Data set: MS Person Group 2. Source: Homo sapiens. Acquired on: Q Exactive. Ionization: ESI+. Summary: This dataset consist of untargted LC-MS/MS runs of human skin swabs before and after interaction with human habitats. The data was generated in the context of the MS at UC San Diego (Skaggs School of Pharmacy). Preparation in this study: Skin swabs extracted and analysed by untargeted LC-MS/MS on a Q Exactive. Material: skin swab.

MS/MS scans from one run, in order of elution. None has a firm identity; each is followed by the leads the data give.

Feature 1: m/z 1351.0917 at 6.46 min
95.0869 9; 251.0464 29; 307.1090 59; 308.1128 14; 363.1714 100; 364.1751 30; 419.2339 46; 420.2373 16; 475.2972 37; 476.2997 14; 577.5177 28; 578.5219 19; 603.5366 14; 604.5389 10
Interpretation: Best ion formula, uncertain: C72H152NO20+. Another ion of the same compound would help confirm this.

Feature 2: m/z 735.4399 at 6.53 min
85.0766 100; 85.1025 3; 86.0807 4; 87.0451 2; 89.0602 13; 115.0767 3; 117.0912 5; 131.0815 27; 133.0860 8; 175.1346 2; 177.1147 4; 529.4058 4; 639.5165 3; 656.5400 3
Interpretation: Fragments with one fitting formula: 133.0860 C6H13O3+, 131.0815 C5H11N2O2+, 89.0602 C4H9O2+, 85.0766 C4H9N2+. No formula scored well. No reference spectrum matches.

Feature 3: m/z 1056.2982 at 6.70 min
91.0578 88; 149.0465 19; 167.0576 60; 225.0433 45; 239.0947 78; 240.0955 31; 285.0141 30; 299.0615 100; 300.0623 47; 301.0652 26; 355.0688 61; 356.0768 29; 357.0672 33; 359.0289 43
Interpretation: Reads as siloxane background ion. (p = 0.95)

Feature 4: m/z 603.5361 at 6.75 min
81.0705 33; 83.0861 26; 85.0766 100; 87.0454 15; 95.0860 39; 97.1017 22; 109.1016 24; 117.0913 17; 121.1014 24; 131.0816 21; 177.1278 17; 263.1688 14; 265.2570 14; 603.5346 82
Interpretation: Fragments with one fitting formula: 131.0816 C5H11N2O2+, 117.0913 C6H13O2+, 109.1016 C8H13+, 97.1017 C7H13+, 95.0860 C7H11+, 85.0766 C4H9N2+, 83.0861 C6H11+, 81.0705 C6H9+. No formula scored well. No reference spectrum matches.

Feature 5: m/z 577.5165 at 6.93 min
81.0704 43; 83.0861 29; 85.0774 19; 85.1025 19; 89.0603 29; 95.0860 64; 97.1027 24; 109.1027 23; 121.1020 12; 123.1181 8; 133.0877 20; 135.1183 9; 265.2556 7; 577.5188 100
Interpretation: Fragments with one fitting formula: 95.0860 C7H11+, 89.0603 C4H9O2+, 83.0861 C6H11+, 81.0704 C6H9+. No formula scored well. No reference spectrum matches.

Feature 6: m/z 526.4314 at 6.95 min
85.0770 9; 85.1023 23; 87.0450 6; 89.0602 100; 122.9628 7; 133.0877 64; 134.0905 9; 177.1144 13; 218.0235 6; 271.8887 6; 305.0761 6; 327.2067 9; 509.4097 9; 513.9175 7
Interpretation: Best ion formula, uncertain: C27H60NO8+. The call may need more than this one scan. (p = 0.61).
Peaks: 87.0450 = C4H7O2+
Chance of each structure for C27H56O8 [M+NH4]+: CCCCCCCCCCCCCOCCOCCOCCOCCOCCOCCOCCO (0.10); CC(C)CCCCCCCCCCOCCOCCOCCOCCOCCOCCOCCO (0.07); other (0.83)

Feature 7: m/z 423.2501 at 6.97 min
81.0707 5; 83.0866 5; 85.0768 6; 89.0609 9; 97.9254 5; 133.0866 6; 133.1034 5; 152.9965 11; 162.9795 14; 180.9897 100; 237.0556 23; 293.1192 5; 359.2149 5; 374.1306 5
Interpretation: Fragments with one fitting formula: 133.0866 C6H13O3+. Ranked ion formulas (unconfirmed): C20H40O7P+ (score 0.17, explains 32%). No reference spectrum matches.

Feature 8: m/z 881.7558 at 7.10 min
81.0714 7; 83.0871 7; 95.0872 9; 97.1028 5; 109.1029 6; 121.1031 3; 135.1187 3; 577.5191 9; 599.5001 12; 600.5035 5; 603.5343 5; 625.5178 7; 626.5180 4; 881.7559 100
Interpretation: Ion formula C55H102NaO6+; adduct and structure open. Another ion of the same compound would help confirm this.
